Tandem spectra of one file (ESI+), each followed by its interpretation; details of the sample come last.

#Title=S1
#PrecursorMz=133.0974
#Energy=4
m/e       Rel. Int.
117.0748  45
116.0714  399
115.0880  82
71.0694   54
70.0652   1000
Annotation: Likely Ornithine, NCCCC(N)C(=O)O (C5H12N2O2, [M+H]+). Likely class: Carboxylic acids and derivatives.
Peak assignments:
- 70.0652 C4H8N+
- 116.0714 C5H10NO2+
Candidates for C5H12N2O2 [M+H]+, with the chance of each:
- 0.83 Ornithine, NCCCC(N)C(=O)O
- 0.17 other

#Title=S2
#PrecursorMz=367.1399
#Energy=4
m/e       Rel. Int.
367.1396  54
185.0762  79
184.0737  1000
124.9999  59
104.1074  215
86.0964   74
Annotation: Possibly a dimer of the ion at 184.0737. By mass alone: 104.1074 C5H14NO+, 86.0964 C5H12N+.

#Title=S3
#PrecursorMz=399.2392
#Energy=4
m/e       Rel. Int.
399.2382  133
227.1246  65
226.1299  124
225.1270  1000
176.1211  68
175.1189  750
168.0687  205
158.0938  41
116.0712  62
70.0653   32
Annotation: Ranked ion formulas (unconfirmed): C22H31N4O3+, score 0.37. By mass alone: 116.0712 C5H10NO2+.

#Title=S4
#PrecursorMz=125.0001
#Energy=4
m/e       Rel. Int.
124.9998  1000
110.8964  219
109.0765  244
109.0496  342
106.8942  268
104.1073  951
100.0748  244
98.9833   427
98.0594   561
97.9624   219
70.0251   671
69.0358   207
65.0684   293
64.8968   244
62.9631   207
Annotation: Unassigned.

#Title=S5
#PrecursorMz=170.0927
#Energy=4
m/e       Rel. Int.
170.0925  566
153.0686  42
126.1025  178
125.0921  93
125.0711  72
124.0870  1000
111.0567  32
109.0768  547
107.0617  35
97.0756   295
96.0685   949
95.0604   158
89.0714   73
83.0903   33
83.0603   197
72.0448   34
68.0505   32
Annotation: Tentatively 3-methylhistidine, Cn1cncc1CC(N)C(=O)O (C7H11N3O2, [M+H]+). Likely class: Carboxylic acids and derivatives.
Peak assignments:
- 83.0603 C4H7N2+
- 89.0714 C3H9N2O+
- 95.0604 C5H7N2+
- 97.0756 C5H9N2+
- 109.0768 C6H9N2+
- 124.0870 C6H10N3+
- 125.0711 C6H9N2O+
- 126.1025 C6H12N3+
- 170.0925 C7H12N3O2+ precursor
Candidates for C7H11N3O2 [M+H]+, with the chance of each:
- 0.59 3-methylhistidine, Cn1cncc1CC(N)C(=O)O
- 0.19 1-Methyl-L-histidine, Cn1cnc(CC(N)C(=O)O)c1
- 0.22 other

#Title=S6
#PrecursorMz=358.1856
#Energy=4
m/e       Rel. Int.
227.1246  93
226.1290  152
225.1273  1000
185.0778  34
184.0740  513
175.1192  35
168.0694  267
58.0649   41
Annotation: Ranked ion formulas (unconfirmed): C17H28NO7+, score 0.16.

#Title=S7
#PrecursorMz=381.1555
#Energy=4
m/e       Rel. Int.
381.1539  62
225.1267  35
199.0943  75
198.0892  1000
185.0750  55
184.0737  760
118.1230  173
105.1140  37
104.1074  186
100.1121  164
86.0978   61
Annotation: By mass alone: 118.1230 C6H16NO+, 104.1074 C5H14NO+, 100.1121 C6H14N+.

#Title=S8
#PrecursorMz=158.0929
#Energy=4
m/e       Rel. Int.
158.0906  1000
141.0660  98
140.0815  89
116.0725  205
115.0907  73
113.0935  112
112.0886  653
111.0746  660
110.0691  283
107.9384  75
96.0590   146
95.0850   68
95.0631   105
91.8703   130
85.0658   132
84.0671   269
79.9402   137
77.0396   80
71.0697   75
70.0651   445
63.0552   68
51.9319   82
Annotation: Precursor loses NH3 to 141.0660, H2O to 140.0815, CH2O2 to 112.0886. By mass alone: 141.0660 C6H9N2O2+, 70.0651 C4H8N+.

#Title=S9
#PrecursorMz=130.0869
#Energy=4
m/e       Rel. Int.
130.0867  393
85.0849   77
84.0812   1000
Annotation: C6H12NO2+; most likely C6H11NO2 as [M+H]+. No structure assigned.
Peak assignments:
- 84.0812 C5H10N+
- 130.0867 C6H12NO2+ precursor
Candidates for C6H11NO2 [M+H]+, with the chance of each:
- 0.27 Pipecolic acid, O=C(O)C1CCCCN1
- 0.73 other

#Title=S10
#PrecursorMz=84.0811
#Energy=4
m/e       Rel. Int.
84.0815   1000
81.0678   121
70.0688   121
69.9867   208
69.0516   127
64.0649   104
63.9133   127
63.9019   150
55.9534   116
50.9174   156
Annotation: Best ion formula, uncertain: C5H10N+. Possibly formed in the source. Much of the strong signal is not assigned to this ion.
